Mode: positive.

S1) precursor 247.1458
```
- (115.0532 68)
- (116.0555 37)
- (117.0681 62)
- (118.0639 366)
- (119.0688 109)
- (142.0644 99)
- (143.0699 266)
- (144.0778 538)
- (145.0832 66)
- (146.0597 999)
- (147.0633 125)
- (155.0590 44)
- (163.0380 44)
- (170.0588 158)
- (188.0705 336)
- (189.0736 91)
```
Tentative composition C14H19N2O2+. The call may need more than this one scan. (p = 0.61). Retention 0.6 min.
Peak formulas, by exact mass: 188.0705 = C11H10NO2+ loss of C3H9N | 170.0588 = C11H8NO+ loss of C3H11NO | 146.0597 = C9H8NO+ loss of C5H11NO | 142.0644 = C10H8N+ loss of C4H11NO2 | 118.0639 = C8H8N+ loss of C6H11NO2 | 115.0532 = C9H7+ loss of C5H12N2O2

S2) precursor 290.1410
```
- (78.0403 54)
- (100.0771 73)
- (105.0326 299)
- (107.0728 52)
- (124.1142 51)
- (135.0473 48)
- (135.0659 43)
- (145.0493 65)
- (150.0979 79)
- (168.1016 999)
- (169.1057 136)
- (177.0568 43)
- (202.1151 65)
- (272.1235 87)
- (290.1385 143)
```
Ion C16H20NO4+, likely [M+H]+ of C16H19NO4; structure open. This scan alone may not settle the call. (p = 0.71). Retention 0.8 min.
Chance of each structure for C16H19NO4 [M+H]+: 0.17 Benzoylecgonine, CN1C2CCC1C(C(=O)O)C(OC(=O)c1ccccc1)C2 | 0.06 Norcocaine, COC(=O)C1C2CCC(CC1OC(=O)c1ccccc1)N2 | 0.77 other
Peak formulas, by exact mass: 290.1385 = C16H20NO4+ (precursor) | 168.1016 = C9H14NO2+ loss of C7H6O2 | 145.0493 = C6H9O4+ loss of C10H11N | 105.0326 = C7H5O+ loss of C9H15NO3

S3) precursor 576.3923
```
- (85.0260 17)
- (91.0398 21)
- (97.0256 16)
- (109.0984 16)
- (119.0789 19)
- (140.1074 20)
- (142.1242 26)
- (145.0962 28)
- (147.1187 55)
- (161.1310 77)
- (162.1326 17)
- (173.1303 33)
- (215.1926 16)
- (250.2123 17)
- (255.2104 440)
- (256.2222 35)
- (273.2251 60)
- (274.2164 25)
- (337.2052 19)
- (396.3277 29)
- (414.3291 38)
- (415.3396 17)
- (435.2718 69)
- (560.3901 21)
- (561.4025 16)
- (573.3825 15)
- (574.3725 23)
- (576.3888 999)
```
Composition C33H54NO7+; not identified further. This scan alone may not settle the call. (p = 0.95). Retention 2.3 min.
Peak formulas, by exact mass: 576.3888 = C33H54NO7+ (precursor) | 435.2718 = C25H39O6+ loss of C8H15NO | 274.2164 = C18H28NO+ | 255.2104 = C19H27+ | 161.1310 = C12H17+ | 140.1074 = C8H14NO+

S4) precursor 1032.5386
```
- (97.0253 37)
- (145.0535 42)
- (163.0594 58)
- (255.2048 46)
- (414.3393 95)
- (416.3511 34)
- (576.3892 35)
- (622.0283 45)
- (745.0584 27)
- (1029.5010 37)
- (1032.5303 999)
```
Composition C50H82NO21+; not identified further. This scan alone may not settle the call. Retention 2.3 min.

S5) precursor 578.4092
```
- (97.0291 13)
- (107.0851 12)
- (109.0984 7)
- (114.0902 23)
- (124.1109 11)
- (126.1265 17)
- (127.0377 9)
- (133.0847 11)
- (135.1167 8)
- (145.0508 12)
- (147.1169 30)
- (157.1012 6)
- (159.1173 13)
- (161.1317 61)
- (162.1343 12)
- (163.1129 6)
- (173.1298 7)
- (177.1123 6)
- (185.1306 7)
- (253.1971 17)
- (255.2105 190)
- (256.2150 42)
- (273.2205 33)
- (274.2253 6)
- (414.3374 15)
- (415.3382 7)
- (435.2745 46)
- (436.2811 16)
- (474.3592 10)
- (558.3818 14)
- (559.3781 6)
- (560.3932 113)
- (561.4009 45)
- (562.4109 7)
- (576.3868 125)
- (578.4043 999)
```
Ion C33H56NO7+, likely [M+H]+ of C33H55NO7; structure open. Likely class: Steroids and steroid derivatives. (p = 0.86). Retention 2.7 min.
Chance of each structure for C33H55NO7 [M+H]+: 0.47 CC1CCC2(NC1)OC1CC3C4CCC5CC(OC6OC(CO)C(O)C(O)C6O)CCC5(C)C4CCC3(C)C1C2C | 0.19 Capsicastrine, CC1CCC(C(C)C2C(O)CC3C4CC=C5CC(OC6OC(CO)C(O)C(O)C6O)CCC5(C)C4CCC32C)NC1 | 0.34 other
Peak formulas, by exact mass: 578.4043 = C33H56NO7+ (precursor) | 561.4009 = C33H55NO6+• | 560.3932 = C33H54NO6+ loss of H2O | 435.2745 = C25H39O6+ loss of C8H17NO | 273.2205 = C19H29O+ | 255.2105 = C19H27+ | 161.1317 = C12H17+ | 147.1169 = C11H15+ | 135.1167 = C10H15+ | 127.0377 = C6H7O3+ | 126.1265 = C8H16N+ | 124.1109 = C8H14N+ | 114.0902 = C6H12NO+ | 107.0851 = C8H11+

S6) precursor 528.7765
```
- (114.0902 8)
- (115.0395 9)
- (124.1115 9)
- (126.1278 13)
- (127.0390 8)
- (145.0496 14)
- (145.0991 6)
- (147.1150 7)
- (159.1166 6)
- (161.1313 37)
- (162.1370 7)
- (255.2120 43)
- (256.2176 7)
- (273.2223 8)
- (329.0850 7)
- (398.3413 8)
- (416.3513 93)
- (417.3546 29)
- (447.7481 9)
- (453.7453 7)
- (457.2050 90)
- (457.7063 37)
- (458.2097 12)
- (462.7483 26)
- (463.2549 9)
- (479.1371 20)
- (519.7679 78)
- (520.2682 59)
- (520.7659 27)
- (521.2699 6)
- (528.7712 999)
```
Small ions: 161.1313 C12H17+, 159.1166 C12H15+, 127.0390 C6H7O3+, 126.1278 C8H16N+, 124.1115 C8H14N+. Retention 2.7 min.

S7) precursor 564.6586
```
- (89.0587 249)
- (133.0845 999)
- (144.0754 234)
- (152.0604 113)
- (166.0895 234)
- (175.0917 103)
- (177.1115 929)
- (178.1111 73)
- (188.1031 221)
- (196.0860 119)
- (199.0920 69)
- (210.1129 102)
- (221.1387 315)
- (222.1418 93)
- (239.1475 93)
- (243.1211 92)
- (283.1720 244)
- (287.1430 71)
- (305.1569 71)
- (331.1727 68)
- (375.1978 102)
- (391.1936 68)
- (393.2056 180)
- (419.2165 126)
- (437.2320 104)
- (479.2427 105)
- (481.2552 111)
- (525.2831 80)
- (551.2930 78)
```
Small ions: 144.0754 C5H10N3O2+, 89.0587 C4H9O2+. Retention 3.3 min.

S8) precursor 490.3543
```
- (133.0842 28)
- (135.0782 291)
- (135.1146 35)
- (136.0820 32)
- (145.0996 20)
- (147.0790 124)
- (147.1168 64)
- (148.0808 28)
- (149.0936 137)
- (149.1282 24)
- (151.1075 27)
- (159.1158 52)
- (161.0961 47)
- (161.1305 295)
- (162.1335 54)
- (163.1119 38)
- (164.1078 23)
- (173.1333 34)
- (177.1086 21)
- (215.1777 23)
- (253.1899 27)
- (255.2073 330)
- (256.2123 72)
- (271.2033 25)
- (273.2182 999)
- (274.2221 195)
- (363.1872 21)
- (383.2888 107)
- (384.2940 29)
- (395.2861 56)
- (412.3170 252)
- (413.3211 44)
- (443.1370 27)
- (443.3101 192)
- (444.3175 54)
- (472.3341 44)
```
Small ions: 159.1158 C12H15+, 147.1168 C11H15+. Retention 3.5 min.

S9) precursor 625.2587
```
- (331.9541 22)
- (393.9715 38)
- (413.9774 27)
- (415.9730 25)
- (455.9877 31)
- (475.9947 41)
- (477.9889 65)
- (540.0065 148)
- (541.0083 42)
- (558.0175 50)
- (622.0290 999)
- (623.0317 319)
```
Tentative composition C36H37N2O8+. Some main peaks are unassigned, so the spectrum may be mixed. Retention 3.8 min.

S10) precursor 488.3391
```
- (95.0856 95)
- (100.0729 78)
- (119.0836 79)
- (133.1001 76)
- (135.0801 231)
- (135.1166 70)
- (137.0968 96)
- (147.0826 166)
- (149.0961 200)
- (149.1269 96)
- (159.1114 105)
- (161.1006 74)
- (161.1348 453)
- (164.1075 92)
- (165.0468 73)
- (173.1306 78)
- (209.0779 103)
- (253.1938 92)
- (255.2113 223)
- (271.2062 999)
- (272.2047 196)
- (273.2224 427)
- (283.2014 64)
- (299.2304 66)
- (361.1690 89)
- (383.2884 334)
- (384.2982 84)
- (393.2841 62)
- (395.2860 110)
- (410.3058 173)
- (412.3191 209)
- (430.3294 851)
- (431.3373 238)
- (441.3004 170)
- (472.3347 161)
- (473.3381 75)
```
Composition C29H46NO5+; not identified further. This scan alone may not settle the call. Retention 3.9 min.

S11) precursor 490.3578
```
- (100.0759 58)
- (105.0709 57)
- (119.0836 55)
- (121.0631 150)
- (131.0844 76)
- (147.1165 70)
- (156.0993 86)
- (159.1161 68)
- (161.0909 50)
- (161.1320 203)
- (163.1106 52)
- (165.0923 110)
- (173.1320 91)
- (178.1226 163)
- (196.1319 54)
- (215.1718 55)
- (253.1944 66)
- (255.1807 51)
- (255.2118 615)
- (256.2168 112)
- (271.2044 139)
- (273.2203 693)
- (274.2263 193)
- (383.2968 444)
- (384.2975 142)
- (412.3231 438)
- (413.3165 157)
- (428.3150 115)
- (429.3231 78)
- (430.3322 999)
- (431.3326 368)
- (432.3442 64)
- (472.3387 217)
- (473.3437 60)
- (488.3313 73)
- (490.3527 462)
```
Composition C29H48NO5+; not identified further. This scan alone may not settle the call. Retention 4.3 min.

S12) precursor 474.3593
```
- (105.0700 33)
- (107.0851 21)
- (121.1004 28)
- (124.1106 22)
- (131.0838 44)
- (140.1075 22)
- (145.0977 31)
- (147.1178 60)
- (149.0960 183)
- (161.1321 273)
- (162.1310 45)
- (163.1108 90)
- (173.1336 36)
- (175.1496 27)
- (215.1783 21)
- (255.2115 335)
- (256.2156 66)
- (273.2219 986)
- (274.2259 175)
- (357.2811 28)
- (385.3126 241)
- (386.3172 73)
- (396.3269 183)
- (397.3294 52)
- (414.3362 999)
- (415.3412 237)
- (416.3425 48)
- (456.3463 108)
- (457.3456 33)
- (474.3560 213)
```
Composition C29H48NO4+; not identified further. This scan alone may not settle the call. Retention 4.4 min.

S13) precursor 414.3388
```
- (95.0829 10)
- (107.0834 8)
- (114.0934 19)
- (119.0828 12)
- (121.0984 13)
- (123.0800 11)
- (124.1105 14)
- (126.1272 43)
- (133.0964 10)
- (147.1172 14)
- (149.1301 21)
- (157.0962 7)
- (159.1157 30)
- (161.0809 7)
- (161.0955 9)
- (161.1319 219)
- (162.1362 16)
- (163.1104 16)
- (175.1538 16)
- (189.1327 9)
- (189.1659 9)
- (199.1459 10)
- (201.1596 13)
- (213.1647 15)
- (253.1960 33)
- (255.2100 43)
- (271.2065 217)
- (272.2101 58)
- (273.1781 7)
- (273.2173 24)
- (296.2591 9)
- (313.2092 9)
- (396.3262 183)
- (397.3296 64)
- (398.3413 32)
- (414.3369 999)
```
Tentatively Solasodine, CC1CCC2(NC1)OC1CC3C4CC=C5CC(O)CCC5(C)C4CCC3(C)C1C2C (C27H43NO2, [M+H]+). This scan alone may not settle the call. (p = 0.67). Retention 4.7 min.
Chance of each structure for C27H43NO2 [M+H]+: 0.67 Solasodine, CC1CCC2(NC1)OC1CC3C4CC=C5CC(O)CCC5(C)C4CCC3(C)C1C2C | 0.04 CC1=C(CCC(C)CN)OC2CC3C4CC=C5CC(O)CCC5(C)C4CCC3(C)C12 | 0.03 CC1CCC2(NC1)OC1CC3C4CC=C5CC(O)CCC5(C)C4CCC3C1(C)C2C | 0.03 CC1CCC2(NC1)OC1CC3C4CCC5CCC=C(O)C5(C)C4CCC3(C)C1C2C | 0.23 other
Peak formulas, by exact mass: 414.3369 = C27H44NO2+ (precursor) | 396.3262 = C27H42NO+ loss of H2O | 255.2100 = C19H27+ loss of C8H17NO2 | 163.1104 = C11H15O+ | 161.1319 = C12H17+ | 161.0955 = C11H13O+ | 159.1157 = C12H15+ | 147.1172 = C11H15+ | 126.1272 = C8H16N+ | 123.0800 = C8H11O+

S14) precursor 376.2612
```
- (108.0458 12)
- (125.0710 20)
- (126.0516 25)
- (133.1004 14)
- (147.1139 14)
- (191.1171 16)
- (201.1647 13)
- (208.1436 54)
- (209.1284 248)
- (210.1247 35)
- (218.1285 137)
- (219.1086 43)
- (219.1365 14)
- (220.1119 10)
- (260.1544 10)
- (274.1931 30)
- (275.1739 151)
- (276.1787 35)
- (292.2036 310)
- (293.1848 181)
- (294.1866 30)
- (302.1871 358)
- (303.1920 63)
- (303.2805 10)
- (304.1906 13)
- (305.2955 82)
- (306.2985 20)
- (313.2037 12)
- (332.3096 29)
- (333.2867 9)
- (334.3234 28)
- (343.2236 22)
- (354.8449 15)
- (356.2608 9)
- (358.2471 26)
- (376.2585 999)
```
Tentatively CC(C)(C)C(=O)Nc1cc(NC(=O)C(C)(C)C)cc(NC(=O)C(C)(C)C)c1 or a related isomer (C21H33N3O3, [M+H]+). (p = 0.52). Retention 5.3 min.
Chance of each structure for C21H33N3O3 [M+H]+: 0.40 CC(C)(C)C(=O)Nc1cc(NC(=O)C(C)(C)C)cc(NC(=O)C(C)(C)C)c1 | 0.60 other
Peak formulas, by exact mass: 376.2585 = C21H34N3O3+ (precursor) | 358.2471 = C21H32N3O2+ loss of H2O | 302.1871 = C19H26O3+• | 293.1848 = C16H25N2O3+ loss of C5H9N | 275.1739 = C16H23N2O2+ loss of C5H11NO | 218.1285 = C12H16N3O+ loss of C9H18O2 | 209.1284 = C11H17N2O2+ loss of C10H17NO | 208.1436 = C11H18N3O+ loss of C10H16O2 | 191.1171 = C11H15N2O+ loss of C10H19NO2 | 125.0710 = C6H9N2O+

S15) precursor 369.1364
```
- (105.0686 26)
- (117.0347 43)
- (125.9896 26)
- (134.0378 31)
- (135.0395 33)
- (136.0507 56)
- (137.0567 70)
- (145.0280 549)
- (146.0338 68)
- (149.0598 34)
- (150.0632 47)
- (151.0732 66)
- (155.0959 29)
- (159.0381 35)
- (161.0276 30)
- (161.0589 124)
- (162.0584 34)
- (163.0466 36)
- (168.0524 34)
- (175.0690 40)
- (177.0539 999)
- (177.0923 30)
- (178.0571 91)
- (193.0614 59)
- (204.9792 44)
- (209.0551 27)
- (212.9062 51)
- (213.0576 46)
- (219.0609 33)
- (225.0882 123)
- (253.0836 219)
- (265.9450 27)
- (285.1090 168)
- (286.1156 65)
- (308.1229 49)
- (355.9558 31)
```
Likely curcumin, COc1cc(C=CC(=O)CC(=O)C=Cc2ccc(O)c(OC)c2)ccc1O (C21H20O6, [M+H]+). This scan alone may not settle the call. (p = 0.81). Retention 5.4 min.
Chance of each structure for C21H20O6 [M+H]+: 0.81 curcumin, COc1cc(C=CC(=O)CC(=O)C=Cc2ccc(O)c(OC)c2)ccc1O | 0.19 other
Peak formulas, by exact mass: 253.0836 = C16H13O3+ loss of C5H8O3 | 177.0539 = C10H9O3+ feruloyl acylium | 161.0589 = C10H9O2+ | 145.0280 = C9H5O2+

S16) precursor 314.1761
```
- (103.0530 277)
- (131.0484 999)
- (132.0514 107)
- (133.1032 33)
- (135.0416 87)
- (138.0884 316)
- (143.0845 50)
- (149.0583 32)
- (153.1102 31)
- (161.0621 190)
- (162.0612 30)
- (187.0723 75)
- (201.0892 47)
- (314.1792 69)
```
Tentative composition C19H24NO3+. This scan alone may not settle the call. (p = 0.71). Retention 6.0 min.
Peak formulas, by exact mass: 201.0892 = C13H13O2+ loss of C6H11NO | 143.0845 = C11H11+ loss of C8H13NO3 | 131.0484 = C9H7O+ loss of C10H17NO2 | 103.0530 = C8H7+

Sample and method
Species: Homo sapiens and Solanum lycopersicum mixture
Mass spectrometer: maXis
Sample metadata: serum percent: 40; extract: 70/30 methanol/water, SPE Oasis HLB; material: mixture of human serum (NIST SRM 1950), human fecal extracts and tomato seedling extract
Dataset: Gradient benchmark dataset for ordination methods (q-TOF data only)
